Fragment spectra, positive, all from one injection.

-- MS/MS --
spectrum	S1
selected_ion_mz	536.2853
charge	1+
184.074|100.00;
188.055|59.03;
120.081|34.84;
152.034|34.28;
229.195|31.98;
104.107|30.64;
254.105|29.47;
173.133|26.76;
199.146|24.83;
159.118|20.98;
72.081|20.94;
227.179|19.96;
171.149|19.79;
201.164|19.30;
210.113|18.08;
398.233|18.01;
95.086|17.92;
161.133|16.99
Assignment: Fragments with one fitting formula: 173.133 C13H17+, 171.149 C9H19N2O+, 120.081 C8H10N+, 104.107 C5H14NO+, 95.086 C7H11+, 72.081 C4H10N+. Often a marker: 120.081 (phenylalanine immonium), 104.107 (choline); isomers are possible. No confident formula. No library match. Eluted at 5.1 min.

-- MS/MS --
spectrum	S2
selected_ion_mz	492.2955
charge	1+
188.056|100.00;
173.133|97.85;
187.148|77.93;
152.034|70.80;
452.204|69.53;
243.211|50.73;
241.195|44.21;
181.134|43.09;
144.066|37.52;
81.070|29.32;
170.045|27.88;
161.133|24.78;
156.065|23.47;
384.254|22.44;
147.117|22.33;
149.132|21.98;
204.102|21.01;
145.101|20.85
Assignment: Ion formula probably C27H42NO7+. Eluted at 5.1 min.
Assigned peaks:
384.254 C24H34NO3+
243.211 C18H27+
241.195 C18H25+
204.102 C12H14NO2+
188.056 C7H10NO5+
187.148 C14H19+
173.133 C13H17+
170.045 C7H8NO4+
156.065 C7H10NO3+
152.034 C7H6NO3+
149.132 C11H17+
147.117 C11H15+
145.101 C11H13+
81.070 C6H9+

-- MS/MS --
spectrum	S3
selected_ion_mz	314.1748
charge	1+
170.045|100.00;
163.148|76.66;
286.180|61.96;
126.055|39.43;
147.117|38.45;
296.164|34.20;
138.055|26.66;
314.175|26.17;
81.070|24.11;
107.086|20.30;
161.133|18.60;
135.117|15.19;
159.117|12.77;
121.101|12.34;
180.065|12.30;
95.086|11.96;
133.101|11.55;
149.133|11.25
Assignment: Ion formula C19H24NO3+; adduct and structure open. Eluted at 5.1 min.
Assigned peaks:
314.175 precursor
296.164 C19H22NO2+ loss of H2O
286.180 C18H24NO2+ loss of CO
180.065 C9H10NO3+
163.148 C12H19+
149.133 C11H17+
147.117 C11H15+
138.055 C7H8NO2+
135.117 C10H15+
133.101 C10H13+
126.055 C6H8NO2+
121.101 C9H13+
107.086 C8H11+
95.086 C7H11+
81.070 C6H9+

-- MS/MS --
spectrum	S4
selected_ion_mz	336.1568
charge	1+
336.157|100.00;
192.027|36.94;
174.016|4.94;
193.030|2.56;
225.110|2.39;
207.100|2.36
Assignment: Ion formula C19H23NNaO3+; adduct and structure open. This ion alone may not settle the call. Eluted at 5.2 min.

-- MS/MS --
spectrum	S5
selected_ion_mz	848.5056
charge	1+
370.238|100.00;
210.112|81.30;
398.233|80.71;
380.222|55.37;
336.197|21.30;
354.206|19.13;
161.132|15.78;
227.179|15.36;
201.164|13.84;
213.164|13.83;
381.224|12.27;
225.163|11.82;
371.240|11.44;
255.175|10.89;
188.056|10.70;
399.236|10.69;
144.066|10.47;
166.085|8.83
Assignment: Fragments with one fitting formula: 144.066 C6H10NO3+. No confident formula. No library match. Eluted at 5.3 min.

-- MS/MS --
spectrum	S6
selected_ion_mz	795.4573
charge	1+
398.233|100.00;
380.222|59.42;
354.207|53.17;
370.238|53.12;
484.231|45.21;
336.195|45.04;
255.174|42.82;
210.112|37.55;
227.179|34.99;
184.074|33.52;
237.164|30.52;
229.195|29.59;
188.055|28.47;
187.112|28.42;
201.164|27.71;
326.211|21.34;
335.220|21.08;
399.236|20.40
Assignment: The ion at 398.233 would be the monomer if this is a proton-bound dimer. No confident formula. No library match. Eluted at 5.3 min.

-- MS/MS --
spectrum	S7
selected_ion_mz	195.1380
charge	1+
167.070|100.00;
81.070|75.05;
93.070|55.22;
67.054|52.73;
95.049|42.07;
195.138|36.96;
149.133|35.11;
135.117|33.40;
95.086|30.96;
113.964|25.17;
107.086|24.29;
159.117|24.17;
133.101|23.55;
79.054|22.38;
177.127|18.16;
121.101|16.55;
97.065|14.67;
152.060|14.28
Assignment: Ion formula C12H19O2+; adduct and structure open. Eluted at 5.3 min.
Assigned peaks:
195.138 precursor
177.127 C12H17O+ loss of H2O
149.133 C11H17+ loss of CH2O2
135.117 C10H15+ loss of C2H4O2
133.101 C10H13+ loss of C2H6O2
121.101 C9H13+ loss of C3H6O2
107.086 C8H11+ loss of C4H8O2
97.065 C6H9O+ loss of C6H10O
95.086 C7H11+
95.049 C6H7O+
93.070 C7H9+
81.070 C6H9+
79.054 C6H7+
67.054 C5H7+

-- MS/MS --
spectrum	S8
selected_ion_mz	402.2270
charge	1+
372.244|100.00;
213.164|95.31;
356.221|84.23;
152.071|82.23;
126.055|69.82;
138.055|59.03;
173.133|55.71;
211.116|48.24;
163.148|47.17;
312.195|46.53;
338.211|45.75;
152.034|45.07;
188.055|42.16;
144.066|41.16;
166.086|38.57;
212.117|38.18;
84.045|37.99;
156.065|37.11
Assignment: Ion formula probably C23H32NO5+. Eluted at 5.4 min.
Assigned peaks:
356.221 C22H30NO3+ loss of CH2O2
338.211 C22H28NO2+ loss of CH2O2 + H2O
213.164 C16H21+
188.055 C7H10NO5+
173.133 C13H17+
166.086 C9H12NO2+
163.148 C12H19+
156.065 C7H10NO3+
152.071 C8H10NO2+
152.034 C7H6NO3+
144.066 C6H10NO3+
138.055 C7H8NO2+
126.055 C6H8NO2+
84.045 C4H6NO+

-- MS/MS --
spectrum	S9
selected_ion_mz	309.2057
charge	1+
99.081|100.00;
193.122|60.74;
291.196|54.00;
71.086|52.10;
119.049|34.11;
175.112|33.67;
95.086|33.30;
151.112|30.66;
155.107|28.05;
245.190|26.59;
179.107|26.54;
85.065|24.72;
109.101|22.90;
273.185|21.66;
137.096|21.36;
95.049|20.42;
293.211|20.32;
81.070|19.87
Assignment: Tentatively the lipid FA 18:4;O2 (C18H28O4, [M+H]+). Eluted at 5.4 min.
Assigned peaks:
291.196 C18H27O3+ loss of H2O
273.185 C18H25O2+ loss of 2 H2O
245.190 C17H25O+ loss of CH2O2 + H2O
193.122 C12H17O2+
179.107 C11H15O2+
175.112 C12H15O+
155.107 C9H15O2+
151.112 C10H15O+
137.096 C9H13O+
119.049 C8H7O+
109.101 C8H13+
99.081 C6H11O+
95.086 C7H11+
95.049 C6H7O+
85.065 C5H9O+
81.070 C6H9+
71.086 C5H11+

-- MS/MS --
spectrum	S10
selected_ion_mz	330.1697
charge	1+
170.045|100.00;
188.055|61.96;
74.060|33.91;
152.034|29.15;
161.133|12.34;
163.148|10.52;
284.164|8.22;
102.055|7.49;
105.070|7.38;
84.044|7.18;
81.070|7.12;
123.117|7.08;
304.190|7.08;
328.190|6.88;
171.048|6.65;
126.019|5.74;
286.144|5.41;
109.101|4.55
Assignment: Likely formula C19H23NO4 ([M+H]+, ion C19H24NO4+). Eluted at 5.5 min.
Assigned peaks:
286.144 C17H20NO3+ loss of C2H4O
284.164 C18H22NO2+ loss of CH2O2
170.045 C7H8NO4+
163.148 C12H19+
152.034 C7H6NO3+
126.019 C5H4NO3+
123.117 C9H15+
109.101 C8H13+
105.070 C8H9+
102.055 C4H8NO2+
84.044 C4H6NO+
81.070 C6H9+
74.060 C3H8NO+

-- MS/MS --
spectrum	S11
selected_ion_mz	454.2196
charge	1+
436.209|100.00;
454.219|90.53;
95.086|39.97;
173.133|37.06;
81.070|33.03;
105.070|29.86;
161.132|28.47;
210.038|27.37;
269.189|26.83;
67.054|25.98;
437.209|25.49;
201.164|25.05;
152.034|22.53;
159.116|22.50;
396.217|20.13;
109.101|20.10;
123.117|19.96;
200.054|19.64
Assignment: Ion formula probably C24H33NNaO6+. Eluted at 5.7 min.
Assigned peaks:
454.219 precursor
436.209 C24H31NNaO5+ loss of H2O
396.217 C24H30NO4+ loss of H3NaO2
269.189 C17H26NaO+
210.038 C7H9NNaO5+
201.164 C15H21+
173.133 C13H17+
152.034 C7H6NO3+
123.117 C9H15+
109.101 C8H13+
105.070 C8H9+
95.086 C7H11+
81.070 C6H9+
67.054 C5H7+

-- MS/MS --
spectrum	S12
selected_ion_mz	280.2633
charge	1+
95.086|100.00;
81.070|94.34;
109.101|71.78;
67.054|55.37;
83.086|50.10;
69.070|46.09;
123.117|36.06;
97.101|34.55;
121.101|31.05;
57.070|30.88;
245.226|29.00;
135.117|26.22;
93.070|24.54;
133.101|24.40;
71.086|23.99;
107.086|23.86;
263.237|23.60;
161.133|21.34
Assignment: Ion formula C18H34NO+; adduct and structure open. Eluted at 5.7 min.
Assigned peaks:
263.237 C18H31O+ loss of NH3
245.226 C18H29+ loss of H2O + NH3
135.117 C10H15+
133.101 C10H13+
123.117 C9H15+
121.101 C9H13+
109.101 C8H13+
107.086 C8H11+
97.101 C7H13+
95.086 C7H11+
93.070 C7H9+
83.086 C6H11+
81.070 C6H9+
71.086 C5H11+
69.070 C5H9+
67.054 C5H7+
57.070 C4H9+

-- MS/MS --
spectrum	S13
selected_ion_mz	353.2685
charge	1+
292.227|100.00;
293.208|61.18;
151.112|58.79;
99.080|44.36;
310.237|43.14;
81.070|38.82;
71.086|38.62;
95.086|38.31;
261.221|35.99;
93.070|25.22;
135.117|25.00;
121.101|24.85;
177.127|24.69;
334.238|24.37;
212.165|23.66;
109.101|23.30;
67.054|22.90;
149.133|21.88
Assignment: Ion formula C21H37O4+; adduct and structure open. Eluted at 5.7 min.
Assigned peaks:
261.221 C18H29O+ loss of C3H8O3
177.127 C12H17O+
151.112 C10H15O+
149.133 C11H17+
135.117 C10H15+
121.101 C9H13+
109.101 C8H13+
99.080 C6H11O+
95.086 C7H11+
93.070 C7H9+
81.070 C6H9+
71.086 C5H11+
67.054 C5H7+

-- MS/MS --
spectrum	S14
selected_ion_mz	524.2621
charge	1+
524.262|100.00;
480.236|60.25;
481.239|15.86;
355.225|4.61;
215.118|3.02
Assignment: Ion formula probably C28H39NNaO7+. This ion alone may not settle the call. Eluted at 5.7 min.
Assigned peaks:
524.262 precursor
480.236 C26H35NNaO6+ loss of C2H4O
355.225 C21H32NaO3+

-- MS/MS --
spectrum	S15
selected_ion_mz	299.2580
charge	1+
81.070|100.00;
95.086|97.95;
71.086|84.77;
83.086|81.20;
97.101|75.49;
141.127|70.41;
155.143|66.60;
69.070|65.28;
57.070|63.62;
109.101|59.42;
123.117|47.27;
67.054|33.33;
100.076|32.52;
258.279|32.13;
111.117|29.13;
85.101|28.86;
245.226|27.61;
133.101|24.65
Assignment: Likely formula C18H34O3 ([M+H]+, ion C18H35O3+). Class: Fatty Acyls. Eluted at 5.8 min.
Structure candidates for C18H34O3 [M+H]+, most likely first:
0.30 9-Oxooctadecanoic acid, CCCCCCCCCC(=O)CCCCCCCC(=O)O
0.05 10-Oxooctadecanoic acid, CCCCCCCCC(=O)CCCCCCCCC(=O)O
0.04 FA 18:1+1O, CCCCCCCCC1OC1CCCCCCCC(=O)O
0.61 something else
Assigned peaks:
245.226 C18H29+ loss of 3 H2O
155.143 C10H19O+
141.127 C9H17O+
133.101 C10H13+
123.117 C9H15+
111.117 C8H15+
109.101 C8H13+
97.101 C7H13+
95.086 C7H11+
85.101 C6H13+
83.086 C6H11+
81.070 C6H9+
71.086 C5H11+
69.070 C5H9+
67.054 C5H7+
57.070 C4H9+

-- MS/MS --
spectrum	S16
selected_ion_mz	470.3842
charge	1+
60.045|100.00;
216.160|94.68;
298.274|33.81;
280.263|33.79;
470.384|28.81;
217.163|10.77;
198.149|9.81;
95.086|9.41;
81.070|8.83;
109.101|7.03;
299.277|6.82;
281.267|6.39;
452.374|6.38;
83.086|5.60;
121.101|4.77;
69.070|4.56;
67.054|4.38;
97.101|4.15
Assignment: Tentatively the lipid Cer 27:2;O4 (C27H51NO5, [M+H]+). Eluted at 5.8 min.
Assigned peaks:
470.384 precursor
452.374 C27H50NO4+ loss of H2O
298.274 C18H36NO2+
280.263 C18H34NO+
216.160 C11H22NO3+
198.149 C11H20NO2+
121.101 C9H13+
109.101 C8H13+
97.101 C7H13+
95.086 C7H11+
83.086 C6H11+
81.070 C6H9+
69.070 C5H9+
67.054 C5H7+
60.045 C2H6NO+

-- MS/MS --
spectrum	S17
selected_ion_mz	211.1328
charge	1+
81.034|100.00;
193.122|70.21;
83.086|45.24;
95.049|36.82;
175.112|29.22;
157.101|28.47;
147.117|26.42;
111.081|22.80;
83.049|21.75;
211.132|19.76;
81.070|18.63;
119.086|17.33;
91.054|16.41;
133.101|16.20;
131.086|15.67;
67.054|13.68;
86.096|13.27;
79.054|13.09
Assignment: Neutral losses: H2O to 193.122, 2 H2O to 175.112, 3 H2O to 157.101, CH2O2 + H2O to 147.117. Fragments with one fitting formula: 147.117 C11H15+, 133.101 C10H13+, 119.086 C9H11+, 111.081 C7H11O+, 95.049 C6H7O+, 91.054 C7H7+, 86.096 C5H12N+, 83.086 C6H11+, 83.049 C5H7O+, 81.070 C6H9+, 81.034 C5H5O+, 79.054 C6H7+, 67.054 C5H7+. Often a marker: 91.054 (benzyl or tropylium); isomers are possible. No confident formula. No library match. Eluted at 5.8 min.

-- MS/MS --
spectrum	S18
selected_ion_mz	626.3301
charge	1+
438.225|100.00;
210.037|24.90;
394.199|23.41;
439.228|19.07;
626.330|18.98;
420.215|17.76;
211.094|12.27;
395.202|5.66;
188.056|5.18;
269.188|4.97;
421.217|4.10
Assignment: Tentative formulas, best first: C33H49NNaO9+ (score 0.47, explains 87%). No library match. Eluted at 5.8 min.

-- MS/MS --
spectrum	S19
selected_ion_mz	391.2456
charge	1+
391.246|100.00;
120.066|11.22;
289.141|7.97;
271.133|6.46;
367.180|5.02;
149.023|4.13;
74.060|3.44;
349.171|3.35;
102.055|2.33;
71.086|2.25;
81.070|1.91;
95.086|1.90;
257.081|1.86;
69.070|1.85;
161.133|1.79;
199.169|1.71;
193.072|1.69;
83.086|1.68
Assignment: Ion formula C21H36NaO5+; adduct and structure open. This ion alone may not settle the call. Eluted at 5.8 min.

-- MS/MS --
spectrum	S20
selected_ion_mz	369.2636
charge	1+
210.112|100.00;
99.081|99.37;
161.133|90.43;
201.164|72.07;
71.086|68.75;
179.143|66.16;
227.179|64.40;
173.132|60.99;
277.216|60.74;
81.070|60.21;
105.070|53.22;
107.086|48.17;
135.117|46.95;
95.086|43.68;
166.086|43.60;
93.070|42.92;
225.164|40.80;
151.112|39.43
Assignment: Likely formula C21H36O5 ([M+H]+, ion C21H37O5+). Eluted at 5.9 min.
Assigned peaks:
277.216 C18H29O2+ loss of C3H8O3
201.164 C15H21+
179.143 C12H19O+
173.132 C13H17+
151.112 C10H15O+
135.117 C10H15+
107.086 C8H11+
105.070 C8H9+
99.081 C6H11O+
95.086 C7H11+
93.070 C7H9+
81.070 C6H9+
71.086 C5H11+

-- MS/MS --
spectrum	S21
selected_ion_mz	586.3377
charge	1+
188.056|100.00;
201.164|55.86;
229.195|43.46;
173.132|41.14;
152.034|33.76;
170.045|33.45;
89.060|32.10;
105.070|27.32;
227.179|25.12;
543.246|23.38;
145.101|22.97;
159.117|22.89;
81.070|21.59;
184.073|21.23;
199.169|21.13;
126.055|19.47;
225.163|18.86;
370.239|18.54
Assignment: Tentative formulas, best first: C33H48NO8+ (score 0.78, explains 96%). Assuming C33H48NO8+: main product ions: 370.239 C23H32NO3+, 229.195 C17H25+, 227.179 C17H23+, 225.163 C17H21+, 201.164 C15H21+, 199.169 C12H23O2+, 188.056 C7H10NO5+, 173.132 C13H17+, 170.045 C7H8NO4+, 152.034 C7H6NO3+, 145.101 C11H13+, 126.055 C6H8NO2+, 105.070 C8H9+, 81.070 C6H9+. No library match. Eluted at 5.9 min.

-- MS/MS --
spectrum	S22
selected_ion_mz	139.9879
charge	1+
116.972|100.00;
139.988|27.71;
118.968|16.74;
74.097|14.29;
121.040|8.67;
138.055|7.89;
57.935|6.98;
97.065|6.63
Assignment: Likely inorganic or metal-containing ion. Eluted at 6.0 min.

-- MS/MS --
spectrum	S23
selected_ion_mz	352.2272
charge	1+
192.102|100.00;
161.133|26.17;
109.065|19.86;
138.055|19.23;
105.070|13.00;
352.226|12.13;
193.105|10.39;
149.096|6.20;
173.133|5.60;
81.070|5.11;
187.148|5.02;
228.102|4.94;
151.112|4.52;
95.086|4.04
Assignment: Likely formula C23H29NO2 ([M+H]+, ion C23H30NO2+). Eluted at 6.0 min.
Assigned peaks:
352.226 precursor
228.102 C14H14NO2+
192.102 C11H14NO2+
187.148 C14H19+
173.133 C13H17+
151.112 C10H15O+
149.096 C10H13O+
138.055 C7H8NO2+
109.065 C7H9O+
105.070 C8H9+
95.086 C7H11+
81.070 C6H9+

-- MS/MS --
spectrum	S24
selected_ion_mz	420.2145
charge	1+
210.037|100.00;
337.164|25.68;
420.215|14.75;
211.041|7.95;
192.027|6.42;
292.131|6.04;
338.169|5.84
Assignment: Ion formula C24H31NNaO4+; adduct and structure open. This ion alone may not settle the call. Some main peaks are unassigned, so the spectrum may be mixed. Eluted at 6.1 min.

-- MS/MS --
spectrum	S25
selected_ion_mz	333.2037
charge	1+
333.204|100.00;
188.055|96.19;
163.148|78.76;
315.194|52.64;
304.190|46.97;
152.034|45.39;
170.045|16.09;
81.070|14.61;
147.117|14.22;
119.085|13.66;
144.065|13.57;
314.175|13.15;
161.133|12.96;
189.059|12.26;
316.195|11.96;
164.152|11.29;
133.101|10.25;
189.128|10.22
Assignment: Ion formula C18H30NaO4+; adduct and structure open. This ion alone may not settle the call. Eluted at 6.1 min.

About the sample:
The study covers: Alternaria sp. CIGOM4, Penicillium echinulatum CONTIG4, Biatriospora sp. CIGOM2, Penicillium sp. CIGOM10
Instrument: Q Exactive Plus
Study design: Fungal strains from deep-sea sediments of the Gulf of Mexico were grown on rice medium under different temperature and light conditions (OSMAC) to explore chemical diversity and antimicrobial potential. Extracts were profiled by LC-MS/MS and molecular networking.
This injection: material: fungal solid rice culture extract; extract: methanol-chloroform 1:1, defatted with hexane
Title: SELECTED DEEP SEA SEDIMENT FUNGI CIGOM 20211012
Tags: marine fungi, deep-sea sediments, metabolomics
